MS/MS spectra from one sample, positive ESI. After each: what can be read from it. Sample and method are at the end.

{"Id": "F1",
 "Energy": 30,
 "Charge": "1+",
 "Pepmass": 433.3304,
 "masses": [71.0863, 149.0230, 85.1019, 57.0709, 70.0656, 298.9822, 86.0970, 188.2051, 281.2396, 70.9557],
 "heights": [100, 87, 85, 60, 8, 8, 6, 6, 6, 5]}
[M+H]+ of C27H44O4; a weak lead is CCCCCCCCCCOC(=O)c1ccccc1C(=O)OCCC(C)CC(C)(C)C or something close to it. Likely class: Benzene and substituted derivatives. This scan alone may not settle the call. Estimated probability 0.52. RT = 7.3 min.
Peaks: m/z 57.0709 C4H9+ | m/z 71.0863 C5H11+ | m/z 85.1019 C6H13+ | m/z 149.0230 C8H5O3+

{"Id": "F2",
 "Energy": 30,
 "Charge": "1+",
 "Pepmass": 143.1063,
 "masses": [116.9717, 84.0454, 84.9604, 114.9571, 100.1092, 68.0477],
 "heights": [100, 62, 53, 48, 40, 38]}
Likely formula C8H14O2 ([M+H]+, ion C8H15O2+). Much of the strong signal is not assigned to this ion. RT = 7.3 min

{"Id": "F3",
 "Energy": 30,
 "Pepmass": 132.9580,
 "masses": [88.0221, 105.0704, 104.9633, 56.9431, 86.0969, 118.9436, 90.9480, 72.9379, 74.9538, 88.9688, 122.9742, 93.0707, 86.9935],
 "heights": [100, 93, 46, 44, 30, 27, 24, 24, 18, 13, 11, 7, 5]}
Likely inorganic or metal-containing ion. Estimated probability 0.80. The spectrum may be mixed. RT = 7.3 min

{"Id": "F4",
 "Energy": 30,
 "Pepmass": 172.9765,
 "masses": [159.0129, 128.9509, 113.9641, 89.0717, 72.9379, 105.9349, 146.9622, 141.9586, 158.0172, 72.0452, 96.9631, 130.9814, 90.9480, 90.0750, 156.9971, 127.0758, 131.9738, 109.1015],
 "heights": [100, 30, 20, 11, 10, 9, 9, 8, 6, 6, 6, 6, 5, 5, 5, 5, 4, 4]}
Likely inorganic or metal-containing ion. Estimated probability 0.80. RT = 7.3 min

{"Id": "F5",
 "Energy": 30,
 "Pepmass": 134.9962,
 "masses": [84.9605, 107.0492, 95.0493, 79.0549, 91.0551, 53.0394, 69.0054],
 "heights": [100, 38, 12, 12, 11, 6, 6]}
Unknown. RT = 7.3 min

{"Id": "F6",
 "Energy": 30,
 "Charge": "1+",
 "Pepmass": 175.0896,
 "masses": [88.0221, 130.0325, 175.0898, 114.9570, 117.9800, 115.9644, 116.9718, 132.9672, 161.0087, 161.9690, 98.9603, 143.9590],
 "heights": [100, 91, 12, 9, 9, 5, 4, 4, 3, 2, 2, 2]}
Likely formula C7H14N2OS ([M+H]+, ion C7H15N2OS+). Estimated probability 0.89. RT = 7.3 min.
Ranked candidates for C7H14N2OS [M+H]+: N,N-dimethylmorpholine-4-carbothioamide, CN(C)C(=S)N1CCOCC1 (37%) | none of these (63%)
Peaks: m/z 88.0221 C3H6NS+ (C4H9NO lost) | m/z 130.0325 C5H8NOS+ (C2H7N lost) | m/z 175.0898 C7H15N2OS+ precursor

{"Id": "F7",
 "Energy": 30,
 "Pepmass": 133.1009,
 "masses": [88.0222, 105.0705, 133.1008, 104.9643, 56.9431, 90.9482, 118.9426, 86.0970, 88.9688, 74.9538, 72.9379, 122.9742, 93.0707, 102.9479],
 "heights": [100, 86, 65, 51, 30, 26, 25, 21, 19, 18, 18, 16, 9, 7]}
Losses from the precursor: C2H4 to 105.0705. Small ions: 105.0705 C8H9+, 93.0707 C7H9+. RT = 7.4 min

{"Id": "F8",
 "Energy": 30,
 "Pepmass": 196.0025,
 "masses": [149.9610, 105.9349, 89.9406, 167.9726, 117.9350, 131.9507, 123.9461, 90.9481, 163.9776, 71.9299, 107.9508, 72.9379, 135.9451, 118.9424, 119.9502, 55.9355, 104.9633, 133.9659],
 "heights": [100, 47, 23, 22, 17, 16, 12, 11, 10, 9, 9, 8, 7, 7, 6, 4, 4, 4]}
Likely inorganic or metal-containing ion. Estimated probability 0.80. RT = 7.4 min

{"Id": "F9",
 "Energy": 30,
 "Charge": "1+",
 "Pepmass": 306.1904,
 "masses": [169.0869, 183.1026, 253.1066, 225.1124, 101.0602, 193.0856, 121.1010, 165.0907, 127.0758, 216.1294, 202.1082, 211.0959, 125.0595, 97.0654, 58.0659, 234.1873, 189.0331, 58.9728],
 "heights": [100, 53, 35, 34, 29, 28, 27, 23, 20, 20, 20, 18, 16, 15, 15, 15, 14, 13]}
Ion formula probably C14H28NO6+. This ion alone may not settle the call. Much of the strong signal is not assigned to this ion. RT = 7.4 min

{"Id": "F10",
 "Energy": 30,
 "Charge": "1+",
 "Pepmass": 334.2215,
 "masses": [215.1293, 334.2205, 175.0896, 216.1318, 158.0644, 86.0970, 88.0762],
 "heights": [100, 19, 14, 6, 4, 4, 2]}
Ranked ion formulas (unconfirmed): C16H32NO6+ (48% of fragment height). RT = 7.4 min

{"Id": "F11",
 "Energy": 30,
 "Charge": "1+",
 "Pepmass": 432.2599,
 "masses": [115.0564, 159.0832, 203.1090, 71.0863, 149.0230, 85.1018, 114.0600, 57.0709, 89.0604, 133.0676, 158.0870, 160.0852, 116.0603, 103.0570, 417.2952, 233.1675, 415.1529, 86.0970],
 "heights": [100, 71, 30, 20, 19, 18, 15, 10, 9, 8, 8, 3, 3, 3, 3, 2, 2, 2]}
Small ions: 89.0604 C4H9O2+, 85.1018 C6H13+, 71.0863 C5H11+. RT = 7.4 min

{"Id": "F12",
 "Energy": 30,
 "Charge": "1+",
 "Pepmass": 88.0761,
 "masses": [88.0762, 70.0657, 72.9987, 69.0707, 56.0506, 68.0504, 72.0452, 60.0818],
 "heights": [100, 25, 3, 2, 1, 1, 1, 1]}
The ion is C4H10NO+. Estimated probability 0.92. RT = 7.4 min.
Ranked candidates: Diethanolamine, OCCNCCO as [M+H-H2O]+ (28%) | 1,2-dimethylaziridin-2-ol, CN1CC1(C)O as [M+H]+ (5%) | 2-(1-Aziridinyl)ethanol, OCCN1CC1 as [M+H]+ (4%) | none of these (63%)
Peaks: m/z 56.0506 C3H6N+ (CH4O lost) | m/z 70.0657 C4H8N+ (H2O lost) | m/z 88.0762 C4H10NO+ precursor

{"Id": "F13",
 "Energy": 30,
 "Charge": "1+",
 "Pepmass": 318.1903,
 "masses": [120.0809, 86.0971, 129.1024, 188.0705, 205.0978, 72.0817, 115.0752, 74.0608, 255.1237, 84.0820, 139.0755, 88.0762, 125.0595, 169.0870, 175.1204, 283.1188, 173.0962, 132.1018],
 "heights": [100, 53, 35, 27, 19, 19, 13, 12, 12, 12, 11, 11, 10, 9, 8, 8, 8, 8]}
Ion formula probably C15H28NO6+. Estimated probability 0.51. RT = 7.4 min.
Peaks: m/z 72.0817 C4H10N+ | m/z 74.0608 C3H8NO+ | m/z 84.0820 C5H10N+ | m/z 86.0971 C5H12N+ | m/z 88.0762 C4H10NO+ | m/z 115.0752 C6H11O2+ | m/z 120.0809 C8H10N+ | m/z 125.0595 C7H9O2+ | m/z 132.1018 C6H14NO2+ | m/z 139.0755 C8H11O2+ | m/z 169.0870 C9H13O3+ | m/z 173.0962 C12H13O+ | m/z 255.1237 C13H19O5+ (C2H9NO lost)

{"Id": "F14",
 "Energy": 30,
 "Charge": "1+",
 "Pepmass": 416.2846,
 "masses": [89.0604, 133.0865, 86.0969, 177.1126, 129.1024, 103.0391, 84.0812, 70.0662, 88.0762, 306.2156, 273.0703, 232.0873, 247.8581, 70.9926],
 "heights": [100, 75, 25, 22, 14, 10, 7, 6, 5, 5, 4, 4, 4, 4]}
Ion formula probably C18H42NO9+. This scan alone may not settle the call. Estimated probability 0.82. RT = 7.5 min.
Peaks: m/z 89.0604 C4H9O2+ | m/z 103.0391 C4H7O3+ | m/z 133.0865 C6H13O3+ | m/z 177.1126 C8H17O4+

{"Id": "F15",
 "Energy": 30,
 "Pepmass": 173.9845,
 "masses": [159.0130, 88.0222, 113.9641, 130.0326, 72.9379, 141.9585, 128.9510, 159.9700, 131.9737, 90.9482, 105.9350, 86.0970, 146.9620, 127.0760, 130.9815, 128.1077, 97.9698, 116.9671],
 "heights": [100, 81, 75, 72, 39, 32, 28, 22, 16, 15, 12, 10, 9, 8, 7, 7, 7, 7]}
Likely inorganic or metal-containing ion. Estimated probability 0.80. RT = 7.5 min

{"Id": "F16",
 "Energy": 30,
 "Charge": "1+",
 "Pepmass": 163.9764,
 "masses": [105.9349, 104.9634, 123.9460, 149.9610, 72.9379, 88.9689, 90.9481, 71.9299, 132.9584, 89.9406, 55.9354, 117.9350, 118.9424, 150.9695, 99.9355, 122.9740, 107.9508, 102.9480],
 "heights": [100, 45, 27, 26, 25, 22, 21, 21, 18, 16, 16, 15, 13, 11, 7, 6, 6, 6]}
Likely inorganic or metal-containing ion. Estimated probability 0.80. RT = 7.5 min

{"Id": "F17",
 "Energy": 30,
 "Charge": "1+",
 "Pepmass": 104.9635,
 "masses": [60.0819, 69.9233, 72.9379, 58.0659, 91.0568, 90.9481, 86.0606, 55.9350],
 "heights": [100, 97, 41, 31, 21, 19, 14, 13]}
Reads as iron adduct ion (FeCH5O2+). This scan alone may not settle the call. Estimated probability 0.95. RT = 7.5 min

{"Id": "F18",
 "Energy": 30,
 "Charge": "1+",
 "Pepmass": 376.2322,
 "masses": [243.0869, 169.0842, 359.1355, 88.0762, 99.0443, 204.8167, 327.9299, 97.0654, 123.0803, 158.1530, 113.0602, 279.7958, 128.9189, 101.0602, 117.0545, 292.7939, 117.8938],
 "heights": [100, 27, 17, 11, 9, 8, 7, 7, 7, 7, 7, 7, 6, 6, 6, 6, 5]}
Ion formula probably C18H34NO7+. This scan alone may not settle the call. Much of the strong signal is not assigned to this ion. RT = 7.5 min

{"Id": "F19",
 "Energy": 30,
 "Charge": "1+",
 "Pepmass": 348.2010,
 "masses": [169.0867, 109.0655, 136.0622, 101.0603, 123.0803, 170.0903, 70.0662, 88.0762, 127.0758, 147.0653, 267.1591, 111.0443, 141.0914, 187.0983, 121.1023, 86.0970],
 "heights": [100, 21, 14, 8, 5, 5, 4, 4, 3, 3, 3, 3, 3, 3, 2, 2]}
Likely formula C16H26O7 ([M+NH4]+, ion C16H30NO7+). This scan alone may not settle the call. Estimated probability 0.91. RT = 7.5 min.
Peaks: m/z 101.0603 C5H9O2+ | m/z 109.0655 C7H9O+ | m/z 123.0803 C8H11O+ | m/z 169.0867 C9H13O3+

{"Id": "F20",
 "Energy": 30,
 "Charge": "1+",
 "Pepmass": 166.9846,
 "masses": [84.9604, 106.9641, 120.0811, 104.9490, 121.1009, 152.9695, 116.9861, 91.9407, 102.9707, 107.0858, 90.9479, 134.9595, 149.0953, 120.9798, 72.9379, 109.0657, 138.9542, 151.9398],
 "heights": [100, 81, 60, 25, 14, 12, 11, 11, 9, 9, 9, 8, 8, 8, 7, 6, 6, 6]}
Likely inorganic or metal-containing ion. Estimated probability 0.80. RT = 7.5 min

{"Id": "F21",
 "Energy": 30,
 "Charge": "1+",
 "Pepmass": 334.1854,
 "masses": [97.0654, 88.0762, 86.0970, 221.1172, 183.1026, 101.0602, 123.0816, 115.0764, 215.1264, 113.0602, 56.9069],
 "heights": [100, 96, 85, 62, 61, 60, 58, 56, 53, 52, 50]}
Ion formula probably C15H28NO7+. This scan alone may not settle the call. Estimated probability 0.72. RT = 7.5 min.
Peaks: m/z 86.0970 C5H12N+ | m/z 88.0762 C4H10NO+ | m/z 97.0654 C6H9O+ | m/z 101.0602 C5H9O2+ | m/z 113.0602 C6H9O2+ | m/z 115.0764 C6H11O2+ | m/z 123.0816 C8H11O+ | m/z 183.1026 C10H15O3+ | m/z 221.1172 C13H17O3+

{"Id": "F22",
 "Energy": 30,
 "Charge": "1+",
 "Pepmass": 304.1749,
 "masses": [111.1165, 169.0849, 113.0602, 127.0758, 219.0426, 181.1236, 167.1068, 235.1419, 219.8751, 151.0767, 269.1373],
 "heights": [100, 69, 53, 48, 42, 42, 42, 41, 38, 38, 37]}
Ion formula probably C14H26NO6+. Estimated probability 0.66. RT = 7.6 min.
Ranked candidates for C14H22O6 [M+NH4]+: C=C(C)C(=O)OCCOCCOCCOC(=O)C(=C)C (20%) | none of these (80%)
Peaks: m/z 111.1165 C8H15+ | m/z 113.0602 C6H9O2+ | m/z 127.0758 C7H11O2+ | m/z 151.0767 C9H11O2+ | m/z 167.1068 C10H15O2+ | m/z 181.1236 C11H17O2+

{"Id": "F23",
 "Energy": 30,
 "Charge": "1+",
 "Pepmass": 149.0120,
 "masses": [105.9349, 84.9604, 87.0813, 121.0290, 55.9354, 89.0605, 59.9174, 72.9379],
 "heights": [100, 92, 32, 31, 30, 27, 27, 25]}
Likely inorganic or metal-containing ion. Estimated probability 0.80. RT = 7.6 min

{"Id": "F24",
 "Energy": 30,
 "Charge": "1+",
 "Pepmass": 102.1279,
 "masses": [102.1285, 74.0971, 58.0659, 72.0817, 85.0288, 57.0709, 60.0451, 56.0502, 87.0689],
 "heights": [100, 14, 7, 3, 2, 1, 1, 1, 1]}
Likely Triethylamine, CCN(CC)CC (C6H15N, [M+H]+). Estimated probability 0.76. RT = 7.6 min.
Ranked candidates for C6H15N [M+H]+: Triethylamine, CCN(CC)CC (76%) | none of these (24%)
Peaks: m/z 57.0709 C4H9+ (C2H7N lost) | m/z 58.0659 C3H8N+ (C3H8 lost) | m/z 72.0817 C4H10N+ (C2H6 lost) | m/z 74.0971 C4H12N+ (C2H4 lost) | m/z 102.1285 C6H16N+ precursor

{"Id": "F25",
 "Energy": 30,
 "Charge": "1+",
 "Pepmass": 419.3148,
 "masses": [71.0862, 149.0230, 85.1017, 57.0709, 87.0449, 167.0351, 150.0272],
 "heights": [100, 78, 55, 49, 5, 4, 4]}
Small ions: 87.0449 C4H7O2+, 85.1017 C6H13+, 71.0862 C5H11+. RT = 7.6 min

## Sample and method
Sample origin: Homo sapiens
Mass spectrometer: Agilent 6545 QTOF
This injection: genotype: control (empty vector); material: breast cancer cells; strain: MDA-MB-231; extract: 80% methanol; chromatography: Reversed phase; Agilent InfityLab Poroshell 120 SB-C18 (100 x 2.1mm, 2.7um)
Title: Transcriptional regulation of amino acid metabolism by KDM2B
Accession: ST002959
